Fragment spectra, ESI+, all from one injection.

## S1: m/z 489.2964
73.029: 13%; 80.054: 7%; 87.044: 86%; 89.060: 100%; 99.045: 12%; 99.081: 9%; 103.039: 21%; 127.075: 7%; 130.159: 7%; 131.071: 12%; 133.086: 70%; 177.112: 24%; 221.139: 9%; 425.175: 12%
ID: Formula candidates: C27H41N2O6+, score 0.41. By mass alone: 131.071 C6H11O3+, 130.159 C8H20N+, 103.039 C4H7O3+, 99.081 C6H11O+, 99.045 C5H7O2+, 89.060 C4H9O2+, 87.044 C4H7O2+, 73.029 C3H5O2+. Possible markers: 89.060 (polyethylene glycol unit). Observed at 4.0 min.

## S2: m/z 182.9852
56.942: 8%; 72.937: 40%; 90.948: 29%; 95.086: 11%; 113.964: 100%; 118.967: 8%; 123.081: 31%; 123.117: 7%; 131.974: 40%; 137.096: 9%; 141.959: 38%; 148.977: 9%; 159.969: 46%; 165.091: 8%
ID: Reads as inorganic or metal-containing ion. Observed at 4.2 min.

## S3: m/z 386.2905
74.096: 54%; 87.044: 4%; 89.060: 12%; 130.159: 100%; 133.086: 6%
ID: Tentative composition C21H40NO5+. Observed at 4.2 min.
Assigned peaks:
- 74.096 C4H12N+
- 87.044 C4H7O2+
- 130.159 C8H20N+

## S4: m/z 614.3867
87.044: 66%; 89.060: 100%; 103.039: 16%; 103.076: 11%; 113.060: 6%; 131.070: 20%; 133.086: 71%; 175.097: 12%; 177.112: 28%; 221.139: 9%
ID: By mass alone: 133.086 C6H13O3+, 131.070 C6H11O3+, 113.060 C6H9O2+, 103.076 C5H11O2+, 103.039 C4H7O3+, 89.060 C4H9O2+, 87.044 C4H7O2+. Possible markers: 133.086 (polyethylene glycol unit), 89.060 (polyethylene glycol unit). Observed at 4.3 min.

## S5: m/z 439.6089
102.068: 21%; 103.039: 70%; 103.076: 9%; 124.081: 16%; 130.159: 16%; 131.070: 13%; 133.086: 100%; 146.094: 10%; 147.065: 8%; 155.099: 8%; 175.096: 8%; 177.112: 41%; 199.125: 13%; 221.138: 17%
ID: By mass alone: 131.070 C6H11O3+, 130.159 C8H20N+, 103.076 C5H11O2+, 103.039 C4H7O3+. Observed at 4.4 min.

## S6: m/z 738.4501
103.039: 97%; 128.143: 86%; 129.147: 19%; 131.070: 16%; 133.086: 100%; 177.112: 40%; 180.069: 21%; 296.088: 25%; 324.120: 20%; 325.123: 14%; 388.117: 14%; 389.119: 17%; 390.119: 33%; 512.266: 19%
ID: Tentative composition C32H68NO17+. This scan alone may not settle the call. Observed at 4.4 min.
Assigned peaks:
- 103.039 C4H7O3+
- 131.070 C6H11O3+
- 133.086 C6H13O3+
- 177.112 C8H17O4+
- 296.088 C14H16O7+•
- 324.120 C16H20O7+•
- 325.123 C23H17O2+

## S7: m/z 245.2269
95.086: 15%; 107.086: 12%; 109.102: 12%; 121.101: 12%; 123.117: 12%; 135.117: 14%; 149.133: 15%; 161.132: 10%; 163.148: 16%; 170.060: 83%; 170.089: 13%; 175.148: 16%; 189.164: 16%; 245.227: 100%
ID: Ion formula C18H29+; adduct and structure open. Observed at 4.5 min.
Assigned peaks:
- 95.086 C7H11+
- 107.086 C8H11+
- 109.102 C8H13+
- 121.101 C9H13+
- 123.117 C9H15+
- 135.117 C10H15+
- 149.133 C11H17+
- 161.132 C12H17+
- 163.148 C12H19+
- 175.148 C13H19+
- 189.164 C14H21+
- 245.227 C18H29+ precursor

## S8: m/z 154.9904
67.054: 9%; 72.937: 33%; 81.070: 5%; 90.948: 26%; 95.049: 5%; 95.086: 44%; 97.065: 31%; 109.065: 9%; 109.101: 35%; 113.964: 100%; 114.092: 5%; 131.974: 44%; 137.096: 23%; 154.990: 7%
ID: Probably not a sample metabolite as such: iron adduct ion, FeC4H7N2O+. Observed at 4.6 min.

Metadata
Source given for the study: Cyanobacteria
Instrument: Q Exactive
Study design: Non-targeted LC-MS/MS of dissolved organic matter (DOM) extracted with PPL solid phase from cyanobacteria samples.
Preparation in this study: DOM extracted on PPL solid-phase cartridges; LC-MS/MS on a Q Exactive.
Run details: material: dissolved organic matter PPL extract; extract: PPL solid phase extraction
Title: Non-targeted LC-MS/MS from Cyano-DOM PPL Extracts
